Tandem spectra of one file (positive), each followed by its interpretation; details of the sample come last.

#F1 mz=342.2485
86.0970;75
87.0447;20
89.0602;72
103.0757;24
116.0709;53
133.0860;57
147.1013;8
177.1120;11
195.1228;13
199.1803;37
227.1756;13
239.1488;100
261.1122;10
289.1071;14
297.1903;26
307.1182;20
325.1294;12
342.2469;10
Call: Losses from the precursor: C2H7N to 297.1903. Fragments with one fitting formula: 116.0709 C5H10NO2+, 103.0757 C5H11O2+, 89.0602 C4H9O2+, 87.0447 C4H7O2+, 86.0970 C5H12N+. Possible markers: 89.0602 (polyethylene glycol unit), 86.0970 (leucine or isoleucine immonium). No formula scored well. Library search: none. RT = 3.6 min

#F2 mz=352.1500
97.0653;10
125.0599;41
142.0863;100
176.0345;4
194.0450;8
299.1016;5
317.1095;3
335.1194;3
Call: Best ion formula, uncertain: C16H22N3O6+. RT = 4.0 min.
Peaks:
  m/z 97.0653 C6H9O+
  m/z 125.0599 C7H9O2+
  m/z 142.0863 C7H12NO2+
  m/z 194.0450 C9H8NO4+ (loss of C7H14N2O2)

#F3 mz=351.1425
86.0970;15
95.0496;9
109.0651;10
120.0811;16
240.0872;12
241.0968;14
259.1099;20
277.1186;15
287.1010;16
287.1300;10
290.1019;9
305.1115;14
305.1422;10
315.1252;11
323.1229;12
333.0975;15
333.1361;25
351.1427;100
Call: Fragments with one fitting formula: 120.0811 C8H10N+, 109.0651 C7H9O+, 95.0496 C6H7O+, 86.0970 C5H12N+. Possible markers: 120.0811 (phenylalanine immonium), 86.0970 (leucine or isoleucine immonium). No formula scored well. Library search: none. RT = 3.9 min

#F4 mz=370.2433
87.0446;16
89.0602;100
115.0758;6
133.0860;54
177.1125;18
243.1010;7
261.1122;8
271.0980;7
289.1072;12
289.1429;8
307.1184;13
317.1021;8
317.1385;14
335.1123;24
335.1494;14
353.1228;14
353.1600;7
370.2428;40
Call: C16H36NO8+; most likely C16H32O8 as [M+NH4]+. No structure assigned. This scan alone may not settle the call. RT = 4.2 min.
Peaks:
  m/z 87.0446 C4H7O2+
  m/z 89.0602 C4H9O2+
  m/z 115.0758 C6H11O2+
  m/z 177.1125 C8H17O4+ (loss of C8H19NO4)
  m/z 370.2428 C16H36NO8+ precursor

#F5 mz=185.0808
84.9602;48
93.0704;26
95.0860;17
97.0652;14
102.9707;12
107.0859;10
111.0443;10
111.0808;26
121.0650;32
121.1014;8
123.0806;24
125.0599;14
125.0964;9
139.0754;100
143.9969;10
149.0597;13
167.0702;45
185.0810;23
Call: C9H13O4+; most likely C9H12O4 as [M+H]+. No structure assigned. RT = 3.6 min.
Peaks:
  m/z 93.0704 C7H9+ (loss of C2H4O4)
  m/z 95.0860 C7H11+ (loss of C2H2O4)
  m/z 97.0652 C6H9O+ (loss of C3H4O3)
  m/z 107.0859 C8H11+ (loss of CH2O4)
  m/z 111.0443 C6H7O2+ (loss of C3H6O2)
  m/z 111.0808 C7H11O+ (loss of C2H2O3)
  m/z 121.0650 C8H9O+ (loss of CH2O2 + H2O)
  m/z 123.0806 C8H11O+ (loss of CH2O3)
  m/z 125.0599 C7H9O2+ (loss of C2H4O2)
  m/z 139.0754 C8H11O2+ (loss of CH2O2)
  m/z 149.0597 C9H9O2+ (loss of 2 H2O)
  m/z 167.0702 C9H11O3+ (loss of H2O)
  m/z 185.0810 C9H13O4+ precursor

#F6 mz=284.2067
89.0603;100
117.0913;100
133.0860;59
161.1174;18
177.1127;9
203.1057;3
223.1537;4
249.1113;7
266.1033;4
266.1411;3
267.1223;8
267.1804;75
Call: Tentatively 3,6,9,12,15-Pentaoxaheptadecan-1-ol, CCOCCOCCOCCOCCOCCO or a related isomer (C12H26O6, [M+NH4]+). Likely class: Organooxygen compounds. RT = 3.9 min.
Peaks:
  m/z 89.0603 C4H9O2+ (loss of C8H21NO4)
  m/z 117.0913 C6H13O2+ (loss of C6H17NO4)
  m/z 223.1537 C10H23O5+ (loss of C2H7NO)
  m/z 267.1804 C12H27O6+ (loss of NH3)
Ranked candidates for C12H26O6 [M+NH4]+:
  3,6,9,12,15-Pentaoxaheptadecan-1-ol, CCOCCOCCOCCOCCOCCO: 0.34
  not listed: 0.66

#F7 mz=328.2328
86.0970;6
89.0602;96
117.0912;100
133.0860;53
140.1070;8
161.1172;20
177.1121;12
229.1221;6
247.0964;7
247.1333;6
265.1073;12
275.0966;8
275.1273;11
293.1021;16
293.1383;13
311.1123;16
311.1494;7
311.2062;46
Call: [M+NH4]+ of C14H30O7; best candidate, uncertain: CCOCCOCCOCCOCCOCCOCCO. Likely class: Organooxygen compounds. RT = 4.2 min.
Peaks:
  m/z 89.0602 C4H9O2+
  m/z 117.0912 C6H13O2+
  m/z 161.1172 C8H17O3+ (loss of C6H17NO4)
  m/z 177.1121 C8H17O4+ (loss of C6H17NO3)
  m/z 311.2062 C14H31O7+ (loss of NH3)
Ranked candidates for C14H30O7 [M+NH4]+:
  CCOCCOCCOCCOCCOCCOCCO: 0.69
  not listed: 0.31

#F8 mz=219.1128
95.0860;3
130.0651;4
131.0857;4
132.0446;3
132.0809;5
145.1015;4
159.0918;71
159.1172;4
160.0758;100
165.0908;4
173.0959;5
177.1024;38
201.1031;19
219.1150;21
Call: Tentatively N-Acetylserotonin, CC(=O)NCCc1c[nH]c2ccc(O)cc12 or a related isomer (C12H14N2O2, [M+H]+). Likely class: Indoles and derivatives. RT = 3.8 min.
Peaks:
  m/z 132.0809 C9H10N+ (loss of C3H5NO2)
  m/z 159.0918 C10H11N2+ (loss of C2H4O2)
  m/z 160.0758 C10H10NO+ (loss of C2H5NO)
  m/z 165.0908 C10H13O2+ (loss of C2H2N2)
  m/z 177.1024 C10H13N2O+ (loss of C2H2O)
  m/z 201.1031 C12H13N2O+ (loss of H2O)
  m/z 219.1150 C12H15N2O2+ precursor
Ranked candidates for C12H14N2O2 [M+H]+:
  N-Acetylserotonin, CC(=O)NCCc1c[nH]c2ccc(O)cc12: 0.10
  N-[2-(2-oxo-1,3-dihydroindol-3-yl)ethyl]acetamide, CC(=O)NCCC1C(=O)Nc2ccccc21: 0.09
  1-acetyl-1,2,3,3a,8,8ahexahydropyrrolo[2,3-b]indol-3a-ol, CC(=O)N1CCC2(O)c3ccccc3NC12: 0.04
  not listed: 0.77

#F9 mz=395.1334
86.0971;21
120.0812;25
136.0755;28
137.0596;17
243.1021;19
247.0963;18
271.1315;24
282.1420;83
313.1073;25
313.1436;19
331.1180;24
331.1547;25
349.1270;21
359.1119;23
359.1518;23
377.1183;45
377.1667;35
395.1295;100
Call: Losses from the precursor: CH2O2 + H2O to 331.1180. Fragments with one fitting formula: 136.0755 C8H10NO+, 120.0812 C8H10N+, 86.0971 C5H12N+. Possible markers: 136.0755 (tyrosine immonium), 120.0812 (phenylalanine immonium), 86.0971 (leucine or isoleucine immonium). No formula scored well. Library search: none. RT = 4.1 min

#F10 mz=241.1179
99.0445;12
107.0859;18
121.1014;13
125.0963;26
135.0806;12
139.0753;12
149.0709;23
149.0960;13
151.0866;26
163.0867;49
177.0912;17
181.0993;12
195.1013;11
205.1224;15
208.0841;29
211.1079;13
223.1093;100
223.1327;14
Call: C11H17N2O4+; most likely C11H16N2O4 as [M+H]+. No structure assigned. RT = 4.0 min.
Peaks:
  m/z 99.0445 C5H7O2+ (loss of C6H10N2O2)
  m/z 107.0859 C8H11+ (loss of C3H6N2O4)
  m/z 125.0963 C8H13O+ (loss of C3H4N2O3)
  m/z 139.0753 C8H11O2+ (loss of C3H6N2O2)
  m/z 149.0709 C8H9N2O+ (loss of C3H8O3)
  m/z 149.0960 C10H13O+ (loss of CH4N2O3)
  m/z 151.0866 C8H11N2O+ (loss of C3H6O3)
  m/z 163.0867 C9H11N2O+ (loss of C2H6O3)
  m/z 208.0841 C10H12N2O3+•
  m/z 211.1079 C10H15N2O3+ (loss of CH2O)

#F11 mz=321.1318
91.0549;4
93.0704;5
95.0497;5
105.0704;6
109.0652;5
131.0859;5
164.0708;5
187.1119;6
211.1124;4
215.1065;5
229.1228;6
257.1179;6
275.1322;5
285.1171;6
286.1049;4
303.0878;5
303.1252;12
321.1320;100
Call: Best ion formula, uncertain: C17H21O6+. Another ion of the same compound would help confirm this. RT = 4.2 min.
Peaks:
  m/z 91.0549 C7H7+
  m/z 93.0704 C7H9+
  m/z 95.0497 C6H7O+
  m/z 105.0704 C8H9+
  m/z 109.0652 C7H9O+
  m/z 187.1119 C13H15O+ (loss of C4H6O5)
  m/z 211.1124 C15H15O+ (loss of C2H6O5)
  m/z 215.1065 C14H15O2+ (loss of C3H6O4)
  m/z 229.1228 C15H17O2+ (loss of C2H4O4)
  m/z 257.1179 C16H17O3+ (loss of CH2O2 + H2O)
  m/z 321.1320 C17H21O6+ precursor

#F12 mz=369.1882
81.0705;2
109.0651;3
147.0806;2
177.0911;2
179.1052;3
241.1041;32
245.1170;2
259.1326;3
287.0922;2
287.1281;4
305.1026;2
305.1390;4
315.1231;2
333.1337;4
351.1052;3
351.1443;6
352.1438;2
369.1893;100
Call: Best ion formula, uncertain: C17H30NaO7+. The call may need more than this one scan. RT = 4.0 min.
Peaks:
  m/z 81.0705 C6H9+
  m/z 109.0651 C7H9O+
  m/z 147.0806 C10H11O+
  m/z 177.0911 C11H13O2+ (loss of C6H17NaO5)
  m/z 179.1052 C9H16NaO2+ (loss of C8H14O5)
  m/z 241.1041 C10H18NaO5+ (loss of C7H12O2)
  m/z 245.1170 C15H17O3+ (loss of C2H13NaO4)
  m/z 259.1326 C16H19O3+ (loss of CH11NaO4)
  m/z 369.1893 C17H30NaO7+ precursor

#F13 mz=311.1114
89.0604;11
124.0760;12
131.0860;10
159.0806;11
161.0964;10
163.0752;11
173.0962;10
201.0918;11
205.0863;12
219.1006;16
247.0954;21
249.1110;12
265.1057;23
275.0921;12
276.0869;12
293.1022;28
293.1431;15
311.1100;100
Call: Reads as calcium adduct ion (CaC9H23N2O7+). RT = 3.6 min

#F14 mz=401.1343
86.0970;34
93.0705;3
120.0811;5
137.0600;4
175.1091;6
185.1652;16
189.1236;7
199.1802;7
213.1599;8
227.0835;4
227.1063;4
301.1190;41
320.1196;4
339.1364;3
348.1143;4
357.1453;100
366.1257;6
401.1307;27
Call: Losses from the precursor: CO2 to 357.1453. Fragments with one fitting formula: 120.0811 C8H10N+, 86.0970 C5H12N+. Possible markers: 86.0970 (leucine or isoleucine immonium). Ranked ion formulas (unconfirmed): C20H21N2O7+, score 0.45. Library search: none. RT = 3.8 min

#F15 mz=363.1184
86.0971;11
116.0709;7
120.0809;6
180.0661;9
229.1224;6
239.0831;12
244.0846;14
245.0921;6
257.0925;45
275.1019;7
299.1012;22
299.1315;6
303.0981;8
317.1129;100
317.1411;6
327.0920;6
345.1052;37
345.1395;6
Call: Losses from the precursor: CH2O2 to 317.1129. Fragments with one fitting formula: 120.0809 C8H10N+, 116.0709 C5H10NO2+, 86.0971 C5H12N+. No formula scored well. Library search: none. RT = 3.7 min

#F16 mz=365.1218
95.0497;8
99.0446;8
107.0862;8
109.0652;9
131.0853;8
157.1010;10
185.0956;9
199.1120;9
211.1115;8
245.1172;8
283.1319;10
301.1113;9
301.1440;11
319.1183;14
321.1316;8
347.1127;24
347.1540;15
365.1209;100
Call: Losses from the precursor: H2O to 347.1127, CH2O2 to 319.1183. Fragments with one fitting formula: 157.1010 C12H13+, 109.0652 C7H9O+, 107.0862 C8H11+, 99.0446 C5H7O2+, 95.0497 C6H7O+. No formula scored well. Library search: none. RT = 3.8 min

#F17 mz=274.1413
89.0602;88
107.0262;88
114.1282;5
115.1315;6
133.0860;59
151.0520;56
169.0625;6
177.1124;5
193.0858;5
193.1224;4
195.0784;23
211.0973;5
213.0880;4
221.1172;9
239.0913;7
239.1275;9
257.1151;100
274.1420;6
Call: [M+NH4]+ of C10H21ClO5, probably 2-[2-[2-[2-(2-chloroethoxy)ethoxy]ethoxy]ethoxy]ethanol, OCCOCCOCCOCCOCCCl. Likely class: Organooxygen compounds. RT = 4.0 min.
Peaks:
  m/z 89.0602 C4H9O2+ (loss of C6H16ClNO3)
  m/z 107.0262 C4H8ClO+ (loss of C6H17NO4)
  m/z 169.0625 C6H14ClO3+ (loss of C4H11NO2)
  m/z 177.1124 C8H17O4+ (loss of C2H8ClNO)
  m/z 195.0784 C8H16ClO3+ (loss of C2H9NO2)
  m/z 257.1151 C10H22ClO5+ (loss of NH3)
  m/z 274.1420 C10H25ClNO5+ precursor
Ranked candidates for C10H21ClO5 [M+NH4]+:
  2-[2-[2-[2-(2-chloroethoxy)ethoxy]ethoxy]ethoxy]ethanol, OCCOCCOCCOCCOCCCl: 0.71
  not listed: 0.29

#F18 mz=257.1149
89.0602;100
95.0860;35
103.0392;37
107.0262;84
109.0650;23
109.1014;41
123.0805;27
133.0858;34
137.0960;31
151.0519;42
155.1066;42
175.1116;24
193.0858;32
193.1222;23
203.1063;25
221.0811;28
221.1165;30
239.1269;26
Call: [M+H]+ of C10H21ClO5; best candidate, uncertain: 2-[2-[2-[2-(2-chloroethoxy)ethoxy]ethoxy]ethoxy]ethanol, OCCOCCOCCOCCOCCCl. Likely class: Organooxygen compounds. RT = 4.0 min.
Peaks:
  m/z 89.0602 C4H9O2+ (loss of C6H13ClO3)
  m/z 95.0860 C7H11+ (loss of C3H11ClO5)
  m/z 103.0392 C4H7O3+ (loss of C6H15ClO2)
  m/z 107.0262 C4H8ClO+ (loss of C6H14O4)
  m/z 109.0650 C7H9O+ (loss of C3H13ClO4)
  m/z 109.1014 C8H13+ (loss of C2H9ClO5)
  m/z 123.0805 C8H11O+ (loss of C2H11ClO4)
  m/z 137.0960 C9H13O+ (loss of CH9ClO4)
  m/z 151.0519 C6H12ClO2+ (loss of C4H10O3)
  m/z 155.1066 C9H15O2+ (loss of CH7ClO3)
Ranked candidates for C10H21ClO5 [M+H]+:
  2-[2-[2-[2-(2-chloroethoxy)ethoxy]ethoxy]ethoxy]ethanol, OCCOCCOCCOCCOCCCl: 0.52
  not listed: 0.48

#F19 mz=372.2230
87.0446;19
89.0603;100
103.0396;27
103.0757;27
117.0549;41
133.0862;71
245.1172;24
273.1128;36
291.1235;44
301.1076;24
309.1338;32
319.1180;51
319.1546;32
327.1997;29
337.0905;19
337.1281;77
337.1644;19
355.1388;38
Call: C15H34NO9+; most likely C15H30O9 as [M+NH4]+. No structure assigned. Much of the strong signal is not assigned to this ion. RT = 3.9 min

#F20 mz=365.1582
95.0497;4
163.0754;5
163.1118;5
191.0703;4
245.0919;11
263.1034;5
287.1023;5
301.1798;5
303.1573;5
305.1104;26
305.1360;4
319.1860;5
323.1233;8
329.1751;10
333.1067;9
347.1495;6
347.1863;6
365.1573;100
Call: Losses from the precursor: H2O to 347.1495. Fragments with one fitting formula: 163.1118 C11H15O+, 95.0497 C6H7O+. No formula scored well. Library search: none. RT = 4.2 min

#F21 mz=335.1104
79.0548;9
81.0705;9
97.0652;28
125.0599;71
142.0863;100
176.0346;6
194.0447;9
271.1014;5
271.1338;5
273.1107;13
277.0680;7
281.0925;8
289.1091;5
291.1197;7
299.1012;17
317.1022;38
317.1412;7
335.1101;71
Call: Fragments with one fitting formula: 142.0863 C7H12NO2+, 125.0599 C7H9O2+, 97.0652 C6H9O+, 81.0705 C6H9+, 79.0548 C6H7+. No formula scored well. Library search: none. RT = 4.1 min

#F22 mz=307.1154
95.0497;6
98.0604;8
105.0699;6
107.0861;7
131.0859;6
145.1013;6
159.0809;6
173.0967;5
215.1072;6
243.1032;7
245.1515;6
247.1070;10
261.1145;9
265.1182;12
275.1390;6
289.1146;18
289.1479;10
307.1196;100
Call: Fragments with one fitting formula: 107.0861 C8H11+, 105.0699 C8H9+, 98.0604 C5H8NO+, 95.0497 C6H7O+. No formula scored well. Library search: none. RT = 4.0 min

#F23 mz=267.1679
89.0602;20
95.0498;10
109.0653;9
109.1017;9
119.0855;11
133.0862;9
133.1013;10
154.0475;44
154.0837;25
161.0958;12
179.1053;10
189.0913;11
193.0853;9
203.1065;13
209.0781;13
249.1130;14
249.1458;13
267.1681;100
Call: C12H24N2NaO3+; most likely C12H24N2O3 as [M+Na]+. No structure assigned. Likely class: Carboxylic acids and derivatives. This scan alone may not settle the call. RT = 3.6 min.
Peaks:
  m/z 95.0498 C6H7O+ (loss of C6H17N2NaO2)
  m/z 109.0653 C7H9O+ (loss of C5H15N2NaO2)
  m/z 109.1017 C8H13+ (loss of C4H11N2NaO3)
  m/z 119.0855 C9H11+ (loss of C3H13N2NaO3)
  m/z 154.0475 C5H9NNaO3+ (loss of C7H15N)
  m/z 154.0837 C6H13NNaO2+ (loss of C6H11NO)
  m/z 161.0958 C11H13O+ (loss of CH11N2NaO2)
  m/z 179.1053 C9H16NaO2+ (loss of C3H8N2O)
  m/z 267.1681 C12H24N2NaO3+ precursor

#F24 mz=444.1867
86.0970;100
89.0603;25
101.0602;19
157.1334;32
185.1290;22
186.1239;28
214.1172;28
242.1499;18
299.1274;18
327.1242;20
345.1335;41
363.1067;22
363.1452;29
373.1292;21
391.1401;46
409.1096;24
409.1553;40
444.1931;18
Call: Fragments with one fitting formula: 157.1334 C8H17N2O+, 101.0602 C5H9O2+, 89.0603 C4H9O2+, 86.0970 C5H12N+. Possible markers: 89.0603 (polyethylene glycol unit), 86.0970 (leucine or isoleucine immonium). No formula scored well. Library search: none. RT = 4.1 min

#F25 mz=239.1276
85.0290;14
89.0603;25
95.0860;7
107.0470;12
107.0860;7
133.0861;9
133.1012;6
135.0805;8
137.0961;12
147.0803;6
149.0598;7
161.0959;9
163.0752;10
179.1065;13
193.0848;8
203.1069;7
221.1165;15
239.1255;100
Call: Losses from the precursor: H2O to 221.1165, 2 H2O to 203.1069, C2H4O2 to 179.1065, C5H8O4 to 107.0860. Fragments with one fitting formula: 137.0961 C9H13O+, 107.0860 C8H11+, 95.0860 C7H11+, 89.0603 C4H9O2+, 85.0290 C4H5O2+. Possible markers: 89.0603 (polyethylene glycol unit). No formula scored well. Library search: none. RT = 3.6 min

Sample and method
Source given for the study: environmental samples
Instrument: Q Exactive
Material: seawater dissolved organic matter
Method: IODA acquisition, positive mode
Data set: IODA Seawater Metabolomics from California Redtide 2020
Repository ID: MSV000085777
